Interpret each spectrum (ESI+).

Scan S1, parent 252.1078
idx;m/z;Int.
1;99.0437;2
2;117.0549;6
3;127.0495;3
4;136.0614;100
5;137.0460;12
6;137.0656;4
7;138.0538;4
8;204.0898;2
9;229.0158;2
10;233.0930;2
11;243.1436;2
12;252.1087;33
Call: [M+H]+ of C10H13N5O3; best candidate, uncertain: Deoxyadenosine, Nc1ncnc2c1ncn2C1CC(O)C(CO)O1. (p = 0.57). Retention time: 0.7 min.
Chance of each structure for C10H13N5O3 [M+H]+: Deoxyadenosine, Nc1ncnc2c1ncn2C1CC(O)C(CO)O1, p=0.57; 5'-deoxyadenosine, CC1OC(n2cnc3c(N)ncnc32)C(O)C1O, p=0.04; cordycepin, Nc1ncnc2c1ncn2C1OC(CO)CC1O, p=0.04; not listed, p=0.35

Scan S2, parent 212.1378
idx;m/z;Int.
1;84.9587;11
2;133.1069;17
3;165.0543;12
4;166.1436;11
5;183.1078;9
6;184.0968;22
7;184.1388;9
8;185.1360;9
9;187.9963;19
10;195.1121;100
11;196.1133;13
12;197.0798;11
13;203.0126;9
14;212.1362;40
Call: The ion is C10H18N3O2+. A better scan would help confirm this. Retention time: 0.7 min.

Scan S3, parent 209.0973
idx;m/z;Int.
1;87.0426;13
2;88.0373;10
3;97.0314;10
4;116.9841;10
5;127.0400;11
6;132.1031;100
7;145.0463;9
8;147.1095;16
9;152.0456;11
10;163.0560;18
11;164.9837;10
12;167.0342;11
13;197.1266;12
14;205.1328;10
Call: Mass differences fit C2H6O to 163.0560. Retention time: 0.7 min.

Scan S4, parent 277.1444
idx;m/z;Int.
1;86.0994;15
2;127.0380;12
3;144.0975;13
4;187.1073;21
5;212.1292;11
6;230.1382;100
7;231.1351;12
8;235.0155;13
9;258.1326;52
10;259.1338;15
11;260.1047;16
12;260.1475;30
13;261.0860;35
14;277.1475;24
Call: Ion formula probably C16H21O4+. The call may need more than this one scan. Some main peaks are unassigned, so the spectrum may be mixed. Retention time: 0.7 min.

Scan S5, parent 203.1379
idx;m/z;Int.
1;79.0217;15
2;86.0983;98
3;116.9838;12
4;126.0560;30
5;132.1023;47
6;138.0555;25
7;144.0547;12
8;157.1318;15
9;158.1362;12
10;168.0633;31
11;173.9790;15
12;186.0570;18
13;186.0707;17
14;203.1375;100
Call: Likely formula C9H18N2O3 ([M+H]+, ion C9H19N2O3+). Some main peaks are unassigned, so the spectrum may be mixed. Retention time: 0.7 min.

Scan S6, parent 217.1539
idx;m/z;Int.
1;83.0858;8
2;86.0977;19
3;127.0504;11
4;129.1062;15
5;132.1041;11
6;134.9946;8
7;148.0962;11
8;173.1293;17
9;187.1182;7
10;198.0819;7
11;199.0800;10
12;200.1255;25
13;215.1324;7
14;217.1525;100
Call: Ion formula probably C10H21N2O3+. Retention time: 0.7 min.

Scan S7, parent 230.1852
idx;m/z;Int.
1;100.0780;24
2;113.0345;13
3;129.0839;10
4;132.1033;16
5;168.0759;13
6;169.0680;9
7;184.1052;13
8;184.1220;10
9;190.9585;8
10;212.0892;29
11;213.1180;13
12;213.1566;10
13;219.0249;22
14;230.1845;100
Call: Ion formula probably C11H24N3O2+. A better scan would help confirm this. Retention time: 0.7 min.

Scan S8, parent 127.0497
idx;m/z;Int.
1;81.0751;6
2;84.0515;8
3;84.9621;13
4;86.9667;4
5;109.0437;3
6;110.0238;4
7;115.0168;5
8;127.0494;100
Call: Likely formula C5H6N2O2 ([M+H]+, ion C5H7N2O2+). Retention time: 0.8 min.

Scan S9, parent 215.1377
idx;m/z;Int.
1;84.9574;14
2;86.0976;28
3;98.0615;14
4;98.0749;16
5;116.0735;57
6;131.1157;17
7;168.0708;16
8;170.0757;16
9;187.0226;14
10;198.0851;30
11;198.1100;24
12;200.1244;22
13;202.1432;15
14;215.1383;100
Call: Ion formula probably C10H19N2O3+. A better scan would help confirm this. Some main peaks are unassigned, so the spectrum may be mixed. Retention time: 0.8 min.

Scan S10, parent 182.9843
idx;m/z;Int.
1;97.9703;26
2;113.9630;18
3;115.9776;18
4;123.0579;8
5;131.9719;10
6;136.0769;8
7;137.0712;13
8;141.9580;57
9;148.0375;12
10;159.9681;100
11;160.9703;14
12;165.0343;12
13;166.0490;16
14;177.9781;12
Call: Likely inorganic or metal-containing ion. (p = 0.80). Retention time: 0.8 min.

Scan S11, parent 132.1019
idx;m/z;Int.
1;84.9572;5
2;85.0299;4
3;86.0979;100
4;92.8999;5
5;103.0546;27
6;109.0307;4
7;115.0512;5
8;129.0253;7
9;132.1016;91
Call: The ion is C6H14NO2+. A better scan would help confirm this. Retention time: 0.9 min.

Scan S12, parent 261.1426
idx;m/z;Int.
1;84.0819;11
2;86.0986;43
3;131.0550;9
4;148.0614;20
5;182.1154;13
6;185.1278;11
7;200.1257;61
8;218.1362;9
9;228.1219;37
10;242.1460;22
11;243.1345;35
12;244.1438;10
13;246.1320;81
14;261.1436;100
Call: The ion is C11H21N2O5+. A better scan would help confirm this. Retention time: 0.9 min.

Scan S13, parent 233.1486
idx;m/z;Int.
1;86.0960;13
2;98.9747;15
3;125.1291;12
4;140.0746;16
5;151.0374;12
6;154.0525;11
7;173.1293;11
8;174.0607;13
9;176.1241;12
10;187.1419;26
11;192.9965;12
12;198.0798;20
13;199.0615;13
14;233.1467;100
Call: Fragments with one fitting formula: 86.0960 C5H12N+. Often a marker: 86.0960 (leucine or isoleucine immonium); isomers are possible. Retention time: 0.9 min.

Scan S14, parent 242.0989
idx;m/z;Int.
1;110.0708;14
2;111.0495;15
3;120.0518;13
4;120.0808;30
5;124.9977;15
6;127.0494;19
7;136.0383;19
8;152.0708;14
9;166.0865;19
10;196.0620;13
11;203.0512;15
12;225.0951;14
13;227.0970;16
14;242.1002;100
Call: Ion formula probably C9H17NNaO5+. This ion alone may not settle the call. Retention time: 1.0 min.

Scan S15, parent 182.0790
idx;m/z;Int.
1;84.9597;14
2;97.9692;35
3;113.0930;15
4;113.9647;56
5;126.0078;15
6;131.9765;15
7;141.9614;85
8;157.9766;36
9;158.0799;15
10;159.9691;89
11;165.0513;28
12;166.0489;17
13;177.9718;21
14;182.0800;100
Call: Likely inorganic or metal-containing ion. A better scan would help confirm this. (p = 0.78). Retention time: 1.0 min.

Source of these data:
Source: Mus musculus
Mass spectrometer: maXis
Material: feces
Health: NASH driven HCC, TGFbrko
Treatment: high-fat diet
Antibiotics: none
Time: 5 months
Strain: FVB
Extract: ethanol-water (9:1)
Method: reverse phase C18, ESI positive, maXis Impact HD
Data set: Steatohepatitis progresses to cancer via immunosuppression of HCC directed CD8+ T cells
